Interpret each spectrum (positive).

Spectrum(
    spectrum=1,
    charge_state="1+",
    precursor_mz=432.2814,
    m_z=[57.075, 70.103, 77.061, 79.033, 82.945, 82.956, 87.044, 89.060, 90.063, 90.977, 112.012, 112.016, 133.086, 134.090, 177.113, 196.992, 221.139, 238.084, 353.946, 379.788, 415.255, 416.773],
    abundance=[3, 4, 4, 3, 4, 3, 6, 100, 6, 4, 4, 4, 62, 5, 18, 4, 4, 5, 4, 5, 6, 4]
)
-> [M+NH4]+ of C18H38O10, probably Nonaethylene glycol, OCCOCCOCCOCCOCCOCCOCCOCCOCCO. RT = 149 s.
Assigned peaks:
m/z 415.255 C18H39O10+ loss of NH3
m/z 221.139 C10H21O5+ from *CCOCCOCCOCCOCCO
m/z 177.113 C8H17O4+ from *CCOCCOCCOCCO
m/z 133.086 C6H13O3+ from *CCOCCOCCO
m/z 89.060 C4H9O2+ from *CCOCCO
m/z 87.044 C4H7O2+
m/z 77.061 C3H9O2+
Ranked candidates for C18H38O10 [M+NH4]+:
85% Nonaethylene glycol, OCCOCCOCCOCCOCCOCCOCCOCCOCCO
15% not listed

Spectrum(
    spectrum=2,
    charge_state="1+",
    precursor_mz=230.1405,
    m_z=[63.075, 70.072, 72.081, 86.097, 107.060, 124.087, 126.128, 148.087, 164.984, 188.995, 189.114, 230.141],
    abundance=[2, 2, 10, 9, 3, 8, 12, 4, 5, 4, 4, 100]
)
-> Composition C12H16N5+; not identified further. RT = 154 s.
Assigned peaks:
m/z 230.141 C12H16N5+ (precursor)
m/z 189.114 C10H13N4+ loss of C2H3N
m/z 148.087 C8H10N3+ loss of C4H6N2
m/z 124.087 C6H10N3+ loss of C6H6N2
m/z 107.060 C6H7N2+ loss of C6H9N3
m/z 86.097 C5H12N+ loss of C7H4N4
m/z 72.081 C4H10N+ loss of C8H6N4

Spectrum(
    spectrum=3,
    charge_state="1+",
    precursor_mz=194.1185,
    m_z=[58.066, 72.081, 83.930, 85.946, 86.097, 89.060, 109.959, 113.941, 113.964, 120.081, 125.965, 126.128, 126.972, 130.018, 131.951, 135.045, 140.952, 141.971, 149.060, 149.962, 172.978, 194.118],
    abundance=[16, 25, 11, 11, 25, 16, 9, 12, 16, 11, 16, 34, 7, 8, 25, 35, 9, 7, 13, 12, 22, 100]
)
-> Composition C11H16NO2+; not identified further. A better scan would help confirm this. RT = 164 s

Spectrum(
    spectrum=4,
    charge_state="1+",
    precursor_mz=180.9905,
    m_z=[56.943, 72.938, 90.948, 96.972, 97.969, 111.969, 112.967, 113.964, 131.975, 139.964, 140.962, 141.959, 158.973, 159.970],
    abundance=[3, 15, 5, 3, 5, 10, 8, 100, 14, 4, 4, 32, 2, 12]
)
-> Likely inorganic or metal-containing ion. RT = 152 s

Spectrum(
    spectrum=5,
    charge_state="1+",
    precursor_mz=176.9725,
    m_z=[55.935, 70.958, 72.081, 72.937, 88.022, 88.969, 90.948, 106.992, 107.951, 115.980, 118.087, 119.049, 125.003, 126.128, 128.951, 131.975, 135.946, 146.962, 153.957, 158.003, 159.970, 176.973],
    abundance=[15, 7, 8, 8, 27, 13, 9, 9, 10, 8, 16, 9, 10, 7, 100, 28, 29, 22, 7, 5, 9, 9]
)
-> Likely inorganic or metal-containing ion. RT = 153 s

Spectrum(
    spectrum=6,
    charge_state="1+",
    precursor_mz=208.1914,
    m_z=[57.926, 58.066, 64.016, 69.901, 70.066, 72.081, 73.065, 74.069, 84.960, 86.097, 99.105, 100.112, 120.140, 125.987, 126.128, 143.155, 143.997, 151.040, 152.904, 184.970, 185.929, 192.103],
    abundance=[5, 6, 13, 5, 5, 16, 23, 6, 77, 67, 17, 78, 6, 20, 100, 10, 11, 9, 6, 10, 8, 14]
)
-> Tentative composition C10H26NO3+. The call may need more than this one scan. RT = 161 s.
Assigned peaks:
m/z 73.065 C4H9O+ loss of C6H17NO2

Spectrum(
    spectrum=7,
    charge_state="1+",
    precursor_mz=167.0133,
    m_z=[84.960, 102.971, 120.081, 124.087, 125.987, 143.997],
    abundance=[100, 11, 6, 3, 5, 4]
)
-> Reads as calcium adduct ion (CaC5H7N2O2+). RT = 154 s

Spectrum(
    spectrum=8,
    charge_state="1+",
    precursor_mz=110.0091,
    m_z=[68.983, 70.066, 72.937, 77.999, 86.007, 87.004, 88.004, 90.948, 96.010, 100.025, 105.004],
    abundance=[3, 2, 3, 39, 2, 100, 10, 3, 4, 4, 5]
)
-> Reads as magnesium adduct ion (MgC3H4NO2+). RT = 157 s

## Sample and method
MS platform: Q Exactive
Sample: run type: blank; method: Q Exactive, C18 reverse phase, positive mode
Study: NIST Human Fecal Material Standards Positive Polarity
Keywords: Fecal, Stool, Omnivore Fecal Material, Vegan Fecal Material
